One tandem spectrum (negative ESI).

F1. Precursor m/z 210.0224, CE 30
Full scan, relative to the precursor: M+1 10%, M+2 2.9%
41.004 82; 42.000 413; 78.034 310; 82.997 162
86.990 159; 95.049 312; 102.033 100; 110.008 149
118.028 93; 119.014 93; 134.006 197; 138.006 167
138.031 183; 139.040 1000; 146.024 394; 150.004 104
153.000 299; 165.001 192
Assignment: Tentative composition C9H8NO3S-. This scan alone may not settle the call. Elutes at 47 s.

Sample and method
Mass spectrometer: ABI Sciex 6600 TripleTOF
Study design: Two symbiotic corals, the stony coral Galaxea fascicularis and the soft coral Clavularia inflata, were exposed to acute heat stress (33 °C for 72 h) or kept at 27 °C. Whole holobiont metabolomes were compared to identify lineage-specific thermal responses.
Method: HILIC, negative mode
Run type: pooled QC
Run details: chromatography: HILIC; ACQUITY UPLC BEH Amide (100 x 2.1mm,1.7um); material: Holobiont; sample source: holobiont
Data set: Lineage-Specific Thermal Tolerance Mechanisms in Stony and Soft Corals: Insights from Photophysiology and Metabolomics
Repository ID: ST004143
